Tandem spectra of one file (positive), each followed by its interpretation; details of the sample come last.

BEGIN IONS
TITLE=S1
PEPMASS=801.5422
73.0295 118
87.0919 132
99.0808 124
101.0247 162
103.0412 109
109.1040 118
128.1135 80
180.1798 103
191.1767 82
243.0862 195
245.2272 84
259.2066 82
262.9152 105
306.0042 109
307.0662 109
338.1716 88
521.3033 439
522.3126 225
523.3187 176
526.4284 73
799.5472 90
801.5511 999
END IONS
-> Low-mass fragments fit 99.0808 C6H11O+, 87.0919 C4H11N2+. Retention time: 16.1 min.

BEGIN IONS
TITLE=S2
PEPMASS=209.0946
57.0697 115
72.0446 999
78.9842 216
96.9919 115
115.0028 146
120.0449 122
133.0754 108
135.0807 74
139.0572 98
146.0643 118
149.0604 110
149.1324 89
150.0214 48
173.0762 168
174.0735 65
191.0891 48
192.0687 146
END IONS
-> Tentative composition C7H17N2O3S+. The call may need more than this one scan. Retention time: 6.0 min.
Annotated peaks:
  57.0697: C4H9+
  72.0446: C3H6NO+
  78.9842: CH3O2S+
  96.9919: C4HO3+
  150.0214: C4H8NO3S+
  192.0687: C7H14NO3S+

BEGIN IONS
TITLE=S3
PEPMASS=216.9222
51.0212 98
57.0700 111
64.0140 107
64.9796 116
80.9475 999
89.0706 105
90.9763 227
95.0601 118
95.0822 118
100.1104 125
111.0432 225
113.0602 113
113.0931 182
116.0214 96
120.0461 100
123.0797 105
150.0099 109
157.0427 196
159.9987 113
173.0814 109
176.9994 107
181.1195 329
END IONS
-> No annotation. Retention time: 12.1 min.

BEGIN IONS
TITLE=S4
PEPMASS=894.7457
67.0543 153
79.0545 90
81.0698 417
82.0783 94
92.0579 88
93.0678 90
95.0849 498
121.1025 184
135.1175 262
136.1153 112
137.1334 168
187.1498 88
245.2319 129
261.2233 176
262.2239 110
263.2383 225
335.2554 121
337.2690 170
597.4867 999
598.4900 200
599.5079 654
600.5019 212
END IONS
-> Low-mass fragments fit 135.1175 C10H15+, 95.0849 C7H11+, 81.0698 C6H9+, 79.0545 C6H7+, 67.0543 C5H7+. Retention time: 20.6 min.

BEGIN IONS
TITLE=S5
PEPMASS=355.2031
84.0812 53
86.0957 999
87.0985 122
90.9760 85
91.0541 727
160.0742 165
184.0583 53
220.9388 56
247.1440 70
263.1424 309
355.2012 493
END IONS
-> Tentative composition C21H27N2O3+. This scan alone may not settle the call. Retention time: 1.6 min.
Annotated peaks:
  84.0812: C5H10N+
  86.0957: C5H12N+
  91.0541: C7H7+
  247.1440: C14H19N2O2+
  263.1424: C19H19O+
  355.2012: C21H27N2O3+ (precursor)

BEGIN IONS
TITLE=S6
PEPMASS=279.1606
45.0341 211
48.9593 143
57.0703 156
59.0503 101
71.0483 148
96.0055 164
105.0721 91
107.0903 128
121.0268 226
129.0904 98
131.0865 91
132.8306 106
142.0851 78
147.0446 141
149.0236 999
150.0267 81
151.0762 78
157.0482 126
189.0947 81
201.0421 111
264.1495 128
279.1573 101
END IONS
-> Low-mass fragments fit 57.0703 C4H9+, 45.0341 C2H5O+. Retention time: 19.6 min.

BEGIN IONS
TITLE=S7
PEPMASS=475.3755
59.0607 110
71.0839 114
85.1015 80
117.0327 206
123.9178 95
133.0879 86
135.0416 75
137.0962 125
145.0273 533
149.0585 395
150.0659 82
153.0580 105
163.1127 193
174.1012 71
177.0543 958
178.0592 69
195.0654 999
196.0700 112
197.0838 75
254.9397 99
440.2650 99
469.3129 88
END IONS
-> Tentative composition C30H51O4+. Retention time: 16.9 min.
Chance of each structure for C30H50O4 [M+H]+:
  icosyl (E)-3-(4-hydroxy-3-methoxyphenyl)prop-2-enoate, CCCCCCCCCCCCCCCCCCCCOC(=O)C=Cc1ccc(O)c(OC)c1: 0.14
  other: 0.86
Annotated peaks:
  85.1015: C6H13+
  117.0327: C8H5O+
  137.0962: C9H13O+
  145.0273: C9H5O2+
  177.0543: C10H9O3+
  195.0654: C10H11O4+

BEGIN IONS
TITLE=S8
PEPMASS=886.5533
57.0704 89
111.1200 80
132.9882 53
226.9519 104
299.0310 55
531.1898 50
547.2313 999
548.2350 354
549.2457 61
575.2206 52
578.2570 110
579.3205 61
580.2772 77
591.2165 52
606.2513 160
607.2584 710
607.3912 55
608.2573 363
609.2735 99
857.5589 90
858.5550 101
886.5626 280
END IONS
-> Tentative composition C55H73N4O6+. The selected precursor is its M+1 isotope peak. Retention time: 17.9 min.

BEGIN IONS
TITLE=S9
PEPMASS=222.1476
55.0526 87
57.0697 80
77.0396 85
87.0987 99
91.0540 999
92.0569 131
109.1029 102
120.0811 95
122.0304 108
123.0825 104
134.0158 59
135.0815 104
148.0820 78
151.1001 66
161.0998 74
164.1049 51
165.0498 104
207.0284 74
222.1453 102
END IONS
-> Tentative composition C13H20NO2+. Retention time: 18.6 min.
Annotated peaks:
  57.0697: C4H9+
  91.0540: C7H7+
  120.0811: C8H10N+

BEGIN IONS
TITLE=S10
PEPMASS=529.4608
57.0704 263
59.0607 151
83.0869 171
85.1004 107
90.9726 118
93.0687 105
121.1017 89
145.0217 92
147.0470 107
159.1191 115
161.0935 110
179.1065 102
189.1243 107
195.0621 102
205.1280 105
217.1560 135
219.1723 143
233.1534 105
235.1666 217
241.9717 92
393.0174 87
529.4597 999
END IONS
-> Low-mass fragments fit 121.1017 C9H13+, 85.1004 C6H13+, 59.0607 C2H7N2+, 57.0704 C4H9+. Retention time: 17.3 min.

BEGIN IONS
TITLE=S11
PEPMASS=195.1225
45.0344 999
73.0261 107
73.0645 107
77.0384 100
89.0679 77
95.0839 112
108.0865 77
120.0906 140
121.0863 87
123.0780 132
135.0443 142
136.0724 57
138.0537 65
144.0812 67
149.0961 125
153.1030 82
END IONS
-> C8H19O5+; most likely C8H18O5 as [M+H]+. No structure assigned. This scan alone may not settle the call. Retention time: 20.5 min.
Annotated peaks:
  45.0344: C2H5O+
  73.0645: C4H9O+
  77.0384: C6H5+
  121.0863: C5H13O3+

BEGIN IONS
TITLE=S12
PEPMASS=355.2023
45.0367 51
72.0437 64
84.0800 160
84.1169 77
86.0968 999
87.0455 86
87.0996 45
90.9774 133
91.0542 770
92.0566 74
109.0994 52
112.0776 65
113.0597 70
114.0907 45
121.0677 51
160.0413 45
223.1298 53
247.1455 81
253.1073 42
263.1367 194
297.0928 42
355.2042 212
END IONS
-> Tentative composition C21H27N2O3+. This scan alone may not settle the call. Retention time: 17.1 min.
Annotated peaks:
  72.0437: C3H6NO+
  84.0800: C5H10N+
  86.0968: C5H12N+
  91.0542: C7H7+
  113.0597: C6H9O2+
  114.0907: C6H12NO+
  355.2042: C21H27N2O3+ (precursor)

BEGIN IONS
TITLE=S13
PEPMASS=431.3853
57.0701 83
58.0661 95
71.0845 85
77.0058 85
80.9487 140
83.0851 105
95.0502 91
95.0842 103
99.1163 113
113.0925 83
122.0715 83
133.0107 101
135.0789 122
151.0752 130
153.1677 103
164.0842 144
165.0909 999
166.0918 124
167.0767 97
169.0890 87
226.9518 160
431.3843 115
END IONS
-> Tentative composition C29H51O2+. Retention time: 16.8 min.
Annotated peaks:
  57.0701: C4H9+
  71.0845: C5H11+
  83.0851: C6H11+
  99.1163: C7H15+
  151.0752: C9H11O2+
  165.0909: C10H13O2+
  431.3843: C29H51O2+ (precursor)

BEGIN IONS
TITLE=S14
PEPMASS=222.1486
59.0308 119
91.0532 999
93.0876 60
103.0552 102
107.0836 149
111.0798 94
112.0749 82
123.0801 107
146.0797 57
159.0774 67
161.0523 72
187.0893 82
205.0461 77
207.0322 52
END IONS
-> Tentative composition C13H20NO2+. Retention time: 12.2 min.
Annotated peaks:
  91.0532: C7H7+
  111.0798: C7H11O+
  112.0749: C6H10NO+
  123.0801: C8H11O+

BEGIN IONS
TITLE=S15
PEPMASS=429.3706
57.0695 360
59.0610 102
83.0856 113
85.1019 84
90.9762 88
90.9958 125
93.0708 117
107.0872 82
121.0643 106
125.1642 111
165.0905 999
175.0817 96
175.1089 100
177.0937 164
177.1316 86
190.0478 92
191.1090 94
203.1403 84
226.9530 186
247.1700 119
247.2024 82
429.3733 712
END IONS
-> Tentative composition C29H49O2+. Retention time: 15.9 min.
Annotated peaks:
  57.0695: C4H9+
  83.0856: C6H11+
  85.1019: C6H13+
  121.0643: C8H9O+
  165.0905: C10H13O2+
  247.1700: C16H23O2+
  429.3733: C29H49O2+ (precursor)

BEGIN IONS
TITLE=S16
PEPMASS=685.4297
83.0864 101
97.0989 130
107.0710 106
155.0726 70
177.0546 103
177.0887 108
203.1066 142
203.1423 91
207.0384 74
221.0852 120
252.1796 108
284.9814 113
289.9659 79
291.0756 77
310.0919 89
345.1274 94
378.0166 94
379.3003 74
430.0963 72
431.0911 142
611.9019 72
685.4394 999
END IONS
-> Tentative composition C42H63NaO4P+. This ion alone may not settle the call. Retention time: 18.5 min.

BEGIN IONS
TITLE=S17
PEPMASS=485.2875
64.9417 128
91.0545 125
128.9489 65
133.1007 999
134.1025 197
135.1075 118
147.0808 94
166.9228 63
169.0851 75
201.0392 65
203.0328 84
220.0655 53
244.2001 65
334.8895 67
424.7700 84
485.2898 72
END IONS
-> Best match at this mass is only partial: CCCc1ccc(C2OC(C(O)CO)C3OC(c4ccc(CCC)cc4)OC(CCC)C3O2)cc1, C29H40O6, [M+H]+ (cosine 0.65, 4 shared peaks). Low-mass fragments fit 133.1007 C10H13+, 91.0545 C7H7+. Retention time: 10.3 min.

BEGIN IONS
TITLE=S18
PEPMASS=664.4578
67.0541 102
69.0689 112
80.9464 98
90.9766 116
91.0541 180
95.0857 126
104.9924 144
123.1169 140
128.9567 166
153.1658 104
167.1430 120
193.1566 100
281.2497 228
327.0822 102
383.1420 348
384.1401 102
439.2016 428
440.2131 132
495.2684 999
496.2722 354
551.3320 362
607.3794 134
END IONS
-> Tentative composition C42H64O4P+. The selected precursor is its M+1 isotope peak. Retention time: 20.5 min.

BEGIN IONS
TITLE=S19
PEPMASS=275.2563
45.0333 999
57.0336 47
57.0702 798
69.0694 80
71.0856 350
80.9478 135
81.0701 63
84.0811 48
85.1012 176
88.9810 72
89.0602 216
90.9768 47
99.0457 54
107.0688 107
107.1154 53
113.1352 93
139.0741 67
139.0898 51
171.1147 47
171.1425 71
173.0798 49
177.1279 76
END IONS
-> C16H35O3+; most likely C16H34O3 as [M+H]+. No structure assigned. Retention time: 11.8 min.
Chance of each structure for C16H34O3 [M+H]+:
  2-(2-dodecoxyethoxy)ethanol, CCCCCCCCCCCCOCCOCCO: 0.43
  other: 0.57
Annotated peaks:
  45.0333: C2H5O+
  57.0336: C3H5O+
  57.0702: C4H9+
  69.0694: C5H9+
  71.0856: C5H11+
  81.0701: C6H9+
  85.1012: C6H13+

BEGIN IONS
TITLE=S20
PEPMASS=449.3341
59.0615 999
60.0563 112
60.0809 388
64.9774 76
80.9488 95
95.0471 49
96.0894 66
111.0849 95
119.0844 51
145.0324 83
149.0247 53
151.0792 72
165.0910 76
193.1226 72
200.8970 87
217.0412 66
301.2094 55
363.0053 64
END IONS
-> Tentative composition C26H45N2O4+. This scan alone may not settle the call. Retention time: 14.1 min.

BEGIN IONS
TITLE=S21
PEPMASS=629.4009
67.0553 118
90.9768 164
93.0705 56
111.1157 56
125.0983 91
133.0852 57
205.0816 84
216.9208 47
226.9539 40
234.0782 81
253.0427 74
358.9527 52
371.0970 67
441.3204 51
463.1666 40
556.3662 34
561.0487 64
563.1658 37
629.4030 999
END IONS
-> Low-mass fragments fit 111.1157 C8H15+, 93.0705 C7H9+. Retention time: 13.2 min.

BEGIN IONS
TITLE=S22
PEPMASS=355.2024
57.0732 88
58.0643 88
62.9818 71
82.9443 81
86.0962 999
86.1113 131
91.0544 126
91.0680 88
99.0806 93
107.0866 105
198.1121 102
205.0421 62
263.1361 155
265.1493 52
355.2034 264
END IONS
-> Low-mass fragments fit 99.0806 C6H11O+, 91.0544 C7H7+, 86.0962 C5H12N+, 58.0643 C3H8N+. Commonly read as 86.0962 (leucine or isoleucine immonium), though other structures fit. Retention time: 0.6 min.

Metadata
Source: Nepenthes x ventrata
MS platform: Bruker Daltonics maXis series
Preparation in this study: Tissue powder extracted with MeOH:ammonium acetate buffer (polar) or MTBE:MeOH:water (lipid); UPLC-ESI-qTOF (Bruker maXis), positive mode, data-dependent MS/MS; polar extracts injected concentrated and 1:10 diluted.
Time: 72 h
Material: leaf blade
Method: diluted 1:10 injection, positive mode
Extract: non-polar (MTBE)
Treatment: untreated (no prey)
Study: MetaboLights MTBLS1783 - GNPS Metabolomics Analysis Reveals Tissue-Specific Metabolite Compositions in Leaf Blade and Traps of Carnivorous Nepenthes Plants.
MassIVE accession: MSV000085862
